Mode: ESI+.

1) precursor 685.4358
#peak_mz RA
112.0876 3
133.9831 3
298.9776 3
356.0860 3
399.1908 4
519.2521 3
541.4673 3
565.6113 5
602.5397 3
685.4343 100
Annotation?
Best ion formula, uncertain: C42H63NaO4P+. This scan alone may not settle the call. Elutes at 576 s.

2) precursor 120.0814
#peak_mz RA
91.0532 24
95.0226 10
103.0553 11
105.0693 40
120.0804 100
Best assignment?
The ion is C8H10N+. Elutes at 576 s.

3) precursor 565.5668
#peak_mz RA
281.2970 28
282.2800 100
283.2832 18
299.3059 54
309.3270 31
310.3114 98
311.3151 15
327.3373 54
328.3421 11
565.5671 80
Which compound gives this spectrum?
[M+H]+ of C36H72N2O2; probably N-[2-(hexadecanoylamino)ethyl]octadecanamide, CCCCCCCCCCCCCCCCCC(=O)NCCNC(=O)CCCCCCCCCCCCCCC or a near isomer. Class: Fatty Acyls. Estimated probability 0.73. Elutes at 576 s.
Peaks:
- 565.5671 = C36H73N2O2+ (precursor)
- 327.3373 = C20H43N2O+
- 310.3114 = C20H40NO+
- 309.3270 = C20H41N2+
- 299.3059 = C18H39N2O+
- 282.2800 = C18H36NO+
- 281.2970 = C18H37N2+
Candidates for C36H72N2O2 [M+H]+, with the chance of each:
- N-[2-(hexadecanoylamino)ethyl]octadecanamide, CCCCCCCCCCCCCCCCCC(=O)NCCNC(=O)CCCCCCCCCCCCCCC (0.73)
- something else (0.27)

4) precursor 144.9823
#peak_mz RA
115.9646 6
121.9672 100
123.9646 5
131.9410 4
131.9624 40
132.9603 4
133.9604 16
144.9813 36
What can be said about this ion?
Reads as inorganic or metal-containing ion. Estimated probability 0.80. Elutes at 583 s.

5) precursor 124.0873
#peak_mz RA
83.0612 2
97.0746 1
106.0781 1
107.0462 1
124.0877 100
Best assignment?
The ion is C6H10N3+. This scan alone may not settle the call. Estimated probability 0.96. Elutes at 588 s.
Peaks:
- 124.0877 = C6H10N3+ (precursor)
- 83.0612 = C4H7N2+ loss of C2H3N

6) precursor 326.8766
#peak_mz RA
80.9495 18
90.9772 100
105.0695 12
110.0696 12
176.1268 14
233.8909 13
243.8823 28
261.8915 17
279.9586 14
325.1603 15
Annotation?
Reads as salt cluster ion (C2H4O4Cl2F3Na3K+). This scan alone may not settle the call. Estimated probability 0.94. Elutes at 590 s.

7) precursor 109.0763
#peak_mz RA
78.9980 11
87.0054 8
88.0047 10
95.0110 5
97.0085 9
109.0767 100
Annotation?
Best ion formula, uncertain: C6H9N2+. This scan alone may not settle the call. Elutes at 590 s.

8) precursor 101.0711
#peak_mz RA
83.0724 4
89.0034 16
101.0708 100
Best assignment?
Best ion formula, uncertain: C4H9N2O+. This scan alone may not settle the call. Elutes at 595 s.

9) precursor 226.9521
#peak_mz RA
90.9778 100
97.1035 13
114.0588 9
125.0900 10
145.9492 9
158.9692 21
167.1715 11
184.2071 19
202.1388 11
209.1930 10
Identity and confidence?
Reads as salt cluster ion (C3H3O6Na4+). Estimated probability 0.97. Elutes at 597 s.

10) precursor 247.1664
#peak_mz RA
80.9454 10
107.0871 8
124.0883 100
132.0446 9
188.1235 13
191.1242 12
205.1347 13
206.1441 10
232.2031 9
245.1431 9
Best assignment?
Best ion formula, uncertain: C12H19N6+. This scan alone may not settle the call. Estimated probability 0.90. Elutes at 597 s.
Peaks:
- 124.0883 = C6H10N3+ loss of C6H9N3

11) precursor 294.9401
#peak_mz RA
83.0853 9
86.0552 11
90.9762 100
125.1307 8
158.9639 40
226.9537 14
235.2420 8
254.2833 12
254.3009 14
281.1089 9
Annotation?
Low-mass fragments fit 83.0853 C6H11+. No confident formula. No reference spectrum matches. Elutes at 598 s.

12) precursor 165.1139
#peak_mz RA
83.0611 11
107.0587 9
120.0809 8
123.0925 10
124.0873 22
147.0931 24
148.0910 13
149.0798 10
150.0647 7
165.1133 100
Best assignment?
The ion is C8H13N4+. This scan alone may not settle the call. Elutes at 599 s.

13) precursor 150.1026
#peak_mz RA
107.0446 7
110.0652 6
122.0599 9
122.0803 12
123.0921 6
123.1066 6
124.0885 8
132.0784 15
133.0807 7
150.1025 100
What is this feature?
Best ion formula, uncertain: C8H12N3+. This scan alone may not settle the call. Elutes at 599 s.

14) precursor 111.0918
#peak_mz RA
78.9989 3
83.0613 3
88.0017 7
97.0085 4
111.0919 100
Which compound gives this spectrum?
Best ion formula, uncertain: C6H11N2+. This scan alone may not settle the call. Elutes at 599 s.

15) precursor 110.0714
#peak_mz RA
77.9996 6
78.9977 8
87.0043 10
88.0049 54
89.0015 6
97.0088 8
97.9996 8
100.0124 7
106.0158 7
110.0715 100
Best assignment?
Likely formula C5H7N3 ([M+H]+, ion C5H8N3+). Elutes at 601 s.

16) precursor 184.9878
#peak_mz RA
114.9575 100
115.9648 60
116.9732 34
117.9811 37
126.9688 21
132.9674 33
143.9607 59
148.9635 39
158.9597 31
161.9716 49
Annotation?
Reads as inorganic or metal-containing ion. Estimated probability 0.80. Elutes at 602 s.

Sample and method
Source given for the study: Homo sapiens
Acquired on: maXis
Run details: extract: SPE, 100% methanol elution; setting: aerobic; material: culture supernatant; method: C18 reverse phase, positive ESI, maXis Impact HD; strain: Staphylococcus epidermidis NIHLM070; medium: brain heart infusion broth
Data set: HMP cultures full set
Keywords: bacteria, cultures, gut
Accession: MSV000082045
